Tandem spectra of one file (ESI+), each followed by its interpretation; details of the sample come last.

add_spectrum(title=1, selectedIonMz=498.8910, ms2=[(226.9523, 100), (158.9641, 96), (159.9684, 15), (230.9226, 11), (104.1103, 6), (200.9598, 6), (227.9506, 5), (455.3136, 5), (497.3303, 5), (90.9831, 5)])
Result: Reads as inorganic or metal-containing ion. Retention 595 s.

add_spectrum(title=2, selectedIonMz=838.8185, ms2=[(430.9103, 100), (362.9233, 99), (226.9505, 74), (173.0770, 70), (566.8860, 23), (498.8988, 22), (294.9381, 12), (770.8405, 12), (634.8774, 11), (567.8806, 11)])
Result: Reads as salt cluster ion (C9H11N2O25Na11K+). Retention 714 s.

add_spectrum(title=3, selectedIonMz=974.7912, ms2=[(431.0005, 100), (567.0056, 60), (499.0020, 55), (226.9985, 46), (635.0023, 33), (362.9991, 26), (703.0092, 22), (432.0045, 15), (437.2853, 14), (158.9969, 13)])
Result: Reads as salt cluster ion (C11H13N2O29Na13K+). A better scan would help confirm this. Retention 764 s.

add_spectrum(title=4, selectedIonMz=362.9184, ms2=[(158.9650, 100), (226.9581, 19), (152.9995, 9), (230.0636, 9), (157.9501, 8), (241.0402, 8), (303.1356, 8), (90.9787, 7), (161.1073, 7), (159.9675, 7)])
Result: Reads as inorganic or metal-containing ion. A better scan would help confirm this. Retention 721 s.

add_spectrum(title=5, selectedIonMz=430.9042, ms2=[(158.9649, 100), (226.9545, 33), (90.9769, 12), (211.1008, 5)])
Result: Reads as inorganic or metal-containing ion. Retention 739 s.

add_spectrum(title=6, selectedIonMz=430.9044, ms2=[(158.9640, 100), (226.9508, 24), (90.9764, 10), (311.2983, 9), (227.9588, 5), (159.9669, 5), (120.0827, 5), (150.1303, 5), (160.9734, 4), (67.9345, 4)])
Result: Reads as inorganic or metal-containing ion. Retention 671 s.

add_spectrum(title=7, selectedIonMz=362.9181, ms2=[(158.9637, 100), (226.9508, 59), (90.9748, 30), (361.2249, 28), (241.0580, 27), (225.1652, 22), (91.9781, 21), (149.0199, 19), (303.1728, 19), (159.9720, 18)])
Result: Reads as inorganic or metal-containing ion. Retention 587 s.

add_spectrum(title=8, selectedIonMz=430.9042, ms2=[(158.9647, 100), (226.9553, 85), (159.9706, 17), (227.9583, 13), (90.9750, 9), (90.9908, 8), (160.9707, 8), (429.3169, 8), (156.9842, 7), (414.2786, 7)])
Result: Reads as inorganic or metal-containing ion. A better scan would help confirm this. Retention 605 s.

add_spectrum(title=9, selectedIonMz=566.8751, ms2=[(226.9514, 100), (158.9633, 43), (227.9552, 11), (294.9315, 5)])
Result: Reads as inorganic or metal-containing ion. Retention 675 s.

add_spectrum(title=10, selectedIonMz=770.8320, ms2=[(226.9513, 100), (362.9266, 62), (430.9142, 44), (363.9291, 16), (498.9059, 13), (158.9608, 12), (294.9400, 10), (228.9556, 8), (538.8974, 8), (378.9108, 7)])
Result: Reads as salt cluster ion (C8H13O23S2Na10+). Retention 590 s.

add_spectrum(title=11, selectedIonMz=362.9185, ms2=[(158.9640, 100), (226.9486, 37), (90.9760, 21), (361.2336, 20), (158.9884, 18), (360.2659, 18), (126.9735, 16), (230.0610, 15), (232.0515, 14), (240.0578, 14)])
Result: Reads as inorganic or metal-containing ion. A better scan would help confirm this. Retention 657 s.

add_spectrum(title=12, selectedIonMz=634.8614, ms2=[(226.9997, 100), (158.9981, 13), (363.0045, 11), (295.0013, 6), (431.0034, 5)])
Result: Reads as inorganic or metal-containing ion. A better scan would help confirm this. Retention 778 s.

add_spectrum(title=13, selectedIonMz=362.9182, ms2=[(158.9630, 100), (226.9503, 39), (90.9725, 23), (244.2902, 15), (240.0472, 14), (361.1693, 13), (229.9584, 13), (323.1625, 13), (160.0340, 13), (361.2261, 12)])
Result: Reads as inorganic or metal-containing ion. A better scan would help confirm this. Retention 621 s.

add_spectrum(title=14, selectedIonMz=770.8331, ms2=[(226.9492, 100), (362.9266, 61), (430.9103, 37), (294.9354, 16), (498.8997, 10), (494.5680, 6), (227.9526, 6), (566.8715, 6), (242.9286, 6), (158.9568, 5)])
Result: Reads as salt cluster ion (C8H13O23S2Na10+). Retention 621 s.

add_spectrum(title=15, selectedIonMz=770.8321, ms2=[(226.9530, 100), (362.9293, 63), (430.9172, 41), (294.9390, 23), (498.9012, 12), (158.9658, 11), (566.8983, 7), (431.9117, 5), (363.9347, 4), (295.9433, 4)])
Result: Reads as salt cluster ion (C8H13O23S2Na10+). Retention 723 s.

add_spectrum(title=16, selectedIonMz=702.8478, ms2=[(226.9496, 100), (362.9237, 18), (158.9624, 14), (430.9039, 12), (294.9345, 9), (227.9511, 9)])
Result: Reads as salt cluster ion (C7H14O21P2Na9+). Retention 716 s.

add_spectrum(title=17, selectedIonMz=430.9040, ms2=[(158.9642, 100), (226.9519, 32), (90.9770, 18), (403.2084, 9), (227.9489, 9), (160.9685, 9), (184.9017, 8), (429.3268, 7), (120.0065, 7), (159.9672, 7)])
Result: Reads as inorganic or metal-containing ion. A better scan would help confirm this. Retention 639 s.

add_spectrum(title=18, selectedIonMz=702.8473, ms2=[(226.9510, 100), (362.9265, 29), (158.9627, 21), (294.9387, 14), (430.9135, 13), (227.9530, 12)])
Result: Reads as salt cluster ion (C7H9N2O21Na9K+). Retention 618 s.

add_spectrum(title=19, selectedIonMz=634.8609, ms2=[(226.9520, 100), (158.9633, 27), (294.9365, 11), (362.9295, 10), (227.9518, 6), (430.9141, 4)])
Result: Reads as inorganic or metal-containing ion. Retention 612 s.

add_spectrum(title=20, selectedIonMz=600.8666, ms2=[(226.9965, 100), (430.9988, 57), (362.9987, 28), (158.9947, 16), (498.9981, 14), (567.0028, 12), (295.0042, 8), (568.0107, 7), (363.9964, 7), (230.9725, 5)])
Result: Reads as inorganic or metal-containing ion. A better scan would help confirm this. Retention 783 s.

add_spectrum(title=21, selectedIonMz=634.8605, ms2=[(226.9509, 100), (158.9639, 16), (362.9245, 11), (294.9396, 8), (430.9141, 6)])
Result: Reads as inorganic or metal-containing ion. Retention 681 s.

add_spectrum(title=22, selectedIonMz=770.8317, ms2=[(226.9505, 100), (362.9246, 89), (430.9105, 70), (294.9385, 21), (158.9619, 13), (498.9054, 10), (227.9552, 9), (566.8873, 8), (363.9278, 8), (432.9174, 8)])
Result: Reads as salt cluster ion (C8H13O23S2Na10+). Retention 656 s.

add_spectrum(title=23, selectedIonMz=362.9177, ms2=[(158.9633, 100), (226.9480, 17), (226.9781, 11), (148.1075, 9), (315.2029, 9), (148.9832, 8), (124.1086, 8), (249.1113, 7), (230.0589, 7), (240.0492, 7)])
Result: Reads as inorganic or metal-containing ion. A better scan would help confirm this. Retention 687 s.

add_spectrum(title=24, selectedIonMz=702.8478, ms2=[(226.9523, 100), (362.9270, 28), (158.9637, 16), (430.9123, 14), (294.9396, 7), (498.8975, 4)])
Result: Reads as salt cluster ion (C7H9N2O21Na9K+). Retention 651 s.

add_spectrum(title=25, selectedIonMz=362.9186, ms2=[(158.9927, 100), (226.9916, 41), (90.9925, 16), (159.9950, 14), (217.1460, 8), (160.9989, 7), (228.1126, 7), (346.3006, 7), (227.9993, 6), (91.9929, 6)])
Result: Reads as inorganic or metal-containing ion. A better scan would help confirm this. Retention 788 s.

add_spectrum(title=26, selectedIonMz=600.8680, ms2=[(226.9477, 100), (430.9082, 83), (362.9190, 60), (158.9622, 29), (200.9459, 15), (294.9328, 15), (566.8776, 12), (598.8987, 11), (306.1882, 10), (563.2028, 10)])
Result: Reads as inorganic or metal-containing ion. A better scan would help confirm this. Retention 717 s.

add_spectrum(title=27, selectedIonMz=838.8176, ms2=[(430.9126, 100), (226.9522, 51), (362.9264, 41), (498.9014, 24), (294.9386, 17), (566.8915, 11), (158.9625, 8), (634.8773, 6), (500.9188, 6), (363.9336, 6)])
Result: Reads as salt cluster ion (C9H11N2O25Na11K+). Retention 678 s.

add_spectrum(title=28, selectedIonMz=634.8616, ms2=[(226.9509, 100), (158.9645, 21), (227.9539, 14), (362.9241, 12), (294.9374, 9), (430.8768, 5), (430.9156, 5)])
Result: Reads as inorganic or metal-containing ion. Retention 644 s.

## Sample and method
Source given for the study: Scleractinia
MS platform: maXis
Preparation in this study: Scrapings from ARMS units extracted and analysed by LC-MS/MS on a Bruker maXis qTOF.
Sample: material: ARMS unit scrapings; setting: coral reef with pH gradient, Papua New Guinea; method: maXis qTOF LC-MS
Data set: Papua New Guinea pH gradient ARMS
Tags: marine, coral, ARMS
